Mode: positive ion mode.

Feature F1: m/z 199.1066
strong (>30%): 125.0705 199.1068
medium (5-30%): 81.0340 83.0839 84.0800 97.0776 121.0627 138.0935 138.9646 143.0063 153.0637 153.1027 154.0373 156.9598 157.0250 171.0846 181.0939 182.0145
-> Best ion formula, uncertain: C9H15N2O3+. A better scan would help confirm this. Observed at 47 s.

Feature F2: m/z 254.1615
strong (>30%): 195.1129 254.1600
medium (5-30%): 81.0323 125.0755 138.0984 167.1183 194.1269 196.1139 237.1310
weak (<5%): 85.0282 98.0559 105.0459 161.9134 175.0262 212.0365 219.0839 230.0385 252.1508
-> Likely formula C11H19N5O2 ([M+H]+, ion C11H20N5O2+). A better scan would help confirm this. Observed at 48 s.
Possible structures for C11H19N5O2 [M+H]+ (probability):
- Verpacamide A, NC(N)=NCCCC1NC(=O)C2CCCN2C1=O: 0.29
- something else: 0.71
Assigned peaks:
- 254.1600 = C11H20N5O2+ (precursor)
- 195.1129 = C10H15N2O2+ (loss of CH5N3)
- 167.1183 = C9H15N2O+ (loss of C2H5N3O)
- 85.0282 = C4H5O2+

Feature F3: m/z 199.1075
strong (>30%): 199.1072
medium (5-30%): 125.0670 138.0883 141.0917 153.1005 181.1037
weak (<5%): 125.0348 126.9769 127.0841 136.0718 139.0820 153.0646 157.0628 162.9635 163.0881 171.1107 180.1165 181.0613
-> Best ion formula, uncertain: C9H15N2O3+. Observed at 48 s.

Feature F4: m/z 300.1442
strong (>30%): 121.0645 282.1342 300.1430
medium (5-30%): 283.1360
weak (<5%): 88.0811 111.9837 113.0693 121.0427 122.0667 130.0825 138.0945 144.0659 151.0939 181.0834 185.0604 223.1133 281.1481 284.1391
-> Losses from the precursor: H2O to 282.1342. Formula candidates: C14H22NO6+ 0.93. If right, neutral C14H21NO6, [M+H]+. If C14H22NO6+: fragment formulas: 282.1342 C14H20NO5+, 121.0645 C8H9O+. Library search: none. Observed at 49 s.

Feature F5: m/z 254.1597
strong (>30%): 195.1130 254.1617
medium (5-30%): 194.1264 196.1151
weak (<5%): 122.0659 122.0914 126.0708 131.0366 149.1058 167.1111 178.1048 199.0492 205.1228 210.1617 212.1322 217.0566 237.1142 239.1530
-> Likely formula C11H19N5O2 ([M+H]+, ion C11H20N5O2+). A better scan would help confirm this. Observed at 49 s.
Possible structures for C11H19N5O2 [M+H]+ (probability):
- Verpacamide A, NC(N)=NCCCC1NC(=O)C2CCCN2C1=O: 0.49
- something else: 0.51
Assigned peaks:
- 254.1617 = C11H20N5O2+ (precursor)
- 195.1130 = C10H15N2O2+ (loss of CH5N3)
- 122.0914 = C3H12N3O2+

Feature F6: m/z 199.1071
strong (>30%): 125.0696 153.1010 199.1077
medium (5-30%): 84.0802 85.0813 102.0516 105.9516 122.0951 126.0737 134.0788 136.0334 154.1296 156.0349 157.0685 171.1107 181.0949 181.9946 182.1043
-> Best ion formula, uncertain: C9H15N2O3+. Observed at 49 s.

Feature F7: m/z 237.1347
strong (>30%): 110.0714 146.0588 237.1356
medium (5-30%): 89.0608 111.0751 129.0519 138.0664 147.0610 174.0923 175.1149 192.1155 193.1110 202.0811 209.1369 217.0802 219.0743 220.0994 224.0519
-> Best ion formula, uncertain: C11H17N4O2+. This ion alone may not settle the call. Observed at 49 s.
Assigned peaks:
- 237.1356 = C11H17N4O2+ (precursor)
- 146.0588 = C9H8NO+ (loss of C2H9N3O)
- 138.0664 = C6H8N3O+ (loss of C5H9NO)
- 110.0714 = C5H8N3+

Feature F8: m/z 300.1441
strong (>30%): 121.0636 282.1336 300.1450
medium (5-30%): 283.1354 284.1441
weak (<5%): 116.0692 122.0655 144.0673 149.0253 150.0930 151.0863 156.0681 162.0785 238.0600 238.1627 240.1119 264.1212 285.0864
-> Best ion formula, uncertain: C14H22NO6+. This spectrum alone may not be enough to confirm it. Observed at 49 s.
Assigned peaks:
- 300.1450 = C14H22NO6+ (precursor)
- 282.1336 = C14H20NO5+ (loss of H2O)
- 121.0636 = C8H9O+

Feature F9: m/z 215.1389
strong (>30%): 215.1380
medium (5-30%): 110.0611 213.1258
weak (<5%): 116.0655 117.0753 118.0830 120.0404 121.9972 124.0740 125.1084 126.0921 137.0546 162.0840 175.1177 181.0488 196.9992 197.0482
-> Best ion formula, uncertain: C10H19N2O3+. A better scan would help confirm this. Observed at 50 s.

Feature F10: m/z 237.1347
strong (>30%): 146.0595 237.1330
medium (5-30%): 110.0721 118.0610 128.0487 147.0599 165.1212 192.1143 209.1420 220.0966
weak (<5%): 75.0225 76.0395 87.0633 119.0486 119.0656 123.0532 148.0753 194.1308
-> Best ion formula, uncertain: C11H17N4O2+. This ion alone may not settle the call. Observed at 50 s.
Assigned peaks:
- 237.1330 = C11H17N4O2+ (precursor)
- 148.0753 = C9H10NO+ (loss of C2H7N3O)
- 146.0595 = C9H8NO+ (loss of C2H9N3O)
- 128.0487 = C9H6N+
- 119.0486 = C8H7O+
- 118.0610 = C3H8N3O2+
- 76.0395 = C2H6NO2+

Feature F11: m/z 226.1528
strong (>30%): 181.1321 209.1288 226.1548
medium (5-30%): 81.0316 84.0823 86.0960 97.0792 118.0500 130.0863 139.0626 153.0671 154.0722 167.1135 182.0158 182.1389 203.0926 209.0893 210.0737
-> Losses from the precursor: CH3NO to 181.1321. By mass alone: 130.0863 C6H12NO2+, 86.0960 C5H12N+. Formula: undetermined. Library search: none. Observed at 50 s.

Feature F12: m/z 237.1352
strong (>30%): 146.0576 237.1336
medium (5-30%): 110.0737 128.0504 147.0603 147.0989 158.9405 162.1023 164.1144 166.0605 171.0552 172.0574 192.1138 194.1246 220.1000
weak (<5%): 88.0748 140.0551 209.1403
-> Best ion formula, uncertain: C11H17N4O2+. This spectrum alone may not be enough to confirm it. Observed at 50 s.

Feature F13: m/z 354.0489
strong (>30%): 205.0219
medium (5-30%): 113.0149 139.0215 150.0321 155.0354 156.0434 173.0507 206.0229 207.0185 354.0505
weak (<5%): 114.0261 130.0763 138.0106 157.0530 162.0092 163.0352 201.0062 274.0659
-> [M+H]+ of C8H15N7O3S3; best candidate, uncertain: Famotidine sulfoxide, NC(N)=Nc1nc(CS(=O)CCC(N)=NS(N)(=O)=O)cs1. Observed at 51 s.
Possible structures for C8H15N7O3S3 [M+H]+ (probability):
- Famotidine sulfoxide, NC(N)=Nc1nc(CS(=O)CCC(N)=NS(N)(=O)=O)cs1: 0.69
- something else: 0.31
Assigned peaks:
- 354.0505 = C8H16N7O3S3+ (precursor)
- 150.0321 = C3H8N3O2S+

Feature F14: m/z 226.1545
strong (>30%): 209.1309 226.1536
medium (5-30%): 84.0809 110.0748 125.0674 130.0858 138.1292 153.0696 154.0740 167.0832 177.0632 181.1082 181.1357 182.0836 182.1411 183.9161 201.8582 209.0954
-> Best ion formula, uncertain: C11H20N3O2+. Observed at 51 s.

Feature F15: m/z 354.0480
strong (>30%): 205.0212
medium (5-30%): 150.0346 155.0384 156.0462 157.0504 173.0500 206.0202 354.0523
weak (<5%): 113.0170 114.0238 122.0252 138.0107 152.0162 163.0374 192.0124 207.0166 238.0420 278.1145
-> [M+H]+ of C8H15N7O3S3; best candidate, uncertain: Famotidine sulfoxide, NC(N)=Nc1nc(CS(=O)CCC(N)=NS(N)(=O)=O)cs1. Observed at 51 s.
Possible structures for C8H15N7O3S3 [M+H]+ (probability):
- Famotidine sulfoxide, NC(N)=Nc1nc(CS(=O)CCC(N)=NS(N)(=O)=O)cs1: 0.69
- something else: 0.31
Assigned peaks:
- 205.0212 = C5H9N4OS2+
- 156.0462 = C5H8N4S+•
- 155.0384 = C5H7N4S+

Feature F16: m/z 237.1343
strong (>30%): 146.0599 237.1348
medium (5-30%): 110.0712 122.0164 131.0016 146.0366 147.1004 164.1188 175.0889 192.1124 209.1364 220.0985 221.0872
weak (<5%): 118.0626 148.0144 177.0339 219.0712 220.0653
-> Best ion formula, uncertain: C11H17N4O2+. This ion alone may not settle the call. Observed at 51 s.
Assigned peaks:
- 237.1348 = C11H17N4O2+ (precursor)
- 192.1124 = C10H14N3O+ (loss of CH3NO)
- 146.0599 = C9H8NO+ (loss of C2H9N3O)
- 146.0366 = C9H6O2+•
- 110.0712 = C5H8N3+

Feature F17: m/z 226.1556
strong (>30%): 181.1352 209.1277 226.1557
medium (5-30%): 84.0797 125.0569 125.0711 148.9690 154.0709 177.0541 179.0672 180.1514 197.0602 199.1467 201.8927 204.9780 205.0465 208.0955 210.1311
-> Best ion formula, uncertain: C11H20N3O2+. Observed at 51 s.
Assigned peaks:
- 226.1557 = C11H20N3O2+ (precursor)
- 209.1277 = C11H17N2O2+ (loss of NH3)
- 125.0711 = C6H9N2O+
- 84.0797 = C5H10N+

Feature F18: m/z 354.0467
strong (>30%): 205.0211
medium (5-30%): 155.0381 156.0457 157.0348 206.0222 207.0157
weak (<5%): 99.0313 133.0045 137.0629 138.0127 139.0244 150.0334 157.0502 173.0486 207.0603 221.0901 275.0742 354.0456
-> [M+H]+ of C8H15N7O3S3; best candidate, uncertain: Famotidine sulfoxide, NC(N)=Nc1nc(CS(=O)CCC(N)=NS(N)(=O)=O)cs1. Observed at 52 s.
Possible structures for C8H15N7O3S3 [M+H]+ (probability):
- Famotidine sulfoxide, NC(N)=Nc1nc(CS(=O)CCC(N)=NS(N)(=O)=O)cs1: 0.69
- something else: 0.31
Assigned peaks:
- 354.0456 = C8H16N7O3S3+ (precursor)
- 205.0211 = C5H9N4OS2+
- 157.0348 = C4H5N4O3+
- 156.0457 = C5H8N4S+•
- 155.0381 = C5H7N4S+

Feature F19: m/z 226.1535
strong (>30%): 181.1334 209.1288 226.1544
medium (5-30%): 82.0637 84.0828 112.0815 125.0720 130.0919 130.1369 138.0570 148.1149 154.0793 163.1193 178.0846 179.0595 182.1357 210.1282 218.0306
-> Ion formula C11H20N3O2+; adduct and structure open. A better scan would help confirm this. Observed at 53 s.

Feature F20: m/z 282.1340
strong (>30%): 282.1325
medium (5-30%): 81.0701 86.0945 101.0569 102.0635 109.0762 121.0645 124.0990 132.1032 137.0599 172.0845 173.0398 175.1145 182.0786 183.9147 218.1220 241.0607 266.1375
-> Best ion formula, uncertain: C14H20NO5+. Observed at 53 s.

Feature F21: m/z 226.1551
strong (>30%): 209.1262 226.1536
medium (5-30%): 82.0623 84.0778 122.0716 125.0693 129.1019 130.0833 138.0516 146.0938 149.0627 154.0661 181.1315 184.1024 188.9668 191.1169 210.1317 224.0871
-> Best ion formula, uncertain: C11H20N3O2+. Observed at 55 s.

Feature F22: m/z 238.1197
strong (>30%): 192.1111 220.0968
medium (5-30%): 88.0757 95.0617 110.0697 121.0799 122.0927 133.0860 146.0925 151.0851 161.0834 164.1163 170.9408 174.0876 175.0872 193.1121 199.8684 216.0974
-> By mass alone: 133.0860 C6H13O3+, 88.0757 C4H10NO+. Formula: undetermined. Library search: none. Observed at 57 s.

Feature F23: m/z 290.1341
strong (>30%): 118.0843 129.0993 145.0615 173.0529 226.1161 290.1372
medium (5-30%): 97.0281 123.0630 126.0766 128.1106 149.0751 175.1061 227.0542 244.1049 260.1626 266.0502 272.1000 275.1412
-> Formula: undetermined. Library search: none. Observed at 57 s.

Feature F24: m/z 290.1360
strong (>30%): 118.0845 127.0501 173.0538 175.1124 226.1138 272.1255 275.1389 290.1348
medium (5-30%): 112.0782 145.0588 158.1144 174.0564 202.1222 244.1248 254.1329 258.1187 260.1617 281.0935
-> Losses from the precursor: H2O to 272.1255. By mass alone: 127.0501 C5H7N2O2+. Formula: undetermined. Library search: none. Observed at 58 s.

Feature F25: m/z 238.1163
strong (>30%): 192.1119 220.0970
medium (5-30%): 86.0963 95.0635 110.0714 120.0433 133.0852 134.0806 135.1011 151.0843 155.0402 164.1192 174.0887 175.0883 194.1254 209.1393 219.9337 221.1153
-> Losses from the precursor: CO2 to 194.1254. By mass alone: 135.1011 C6H15O3+, 134.0806 C5H12NO3+, 86.0963 C5H12N+. Formula: undetermined. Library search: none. Observed at 58 s.

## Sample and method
Species: Homo sapiens
Mass spectrometer: maXis
Study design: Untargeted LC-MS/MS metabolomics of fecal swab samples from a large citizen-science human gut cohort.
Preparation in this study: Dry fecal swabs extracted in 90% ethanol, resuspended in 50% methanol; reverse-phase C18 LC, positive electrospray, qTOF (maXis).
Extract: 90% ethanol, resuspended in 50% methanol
Material: feces
Clinical group: unhealthy (not otherwise specified)
Project: AmericanGut3K dataset
Accession: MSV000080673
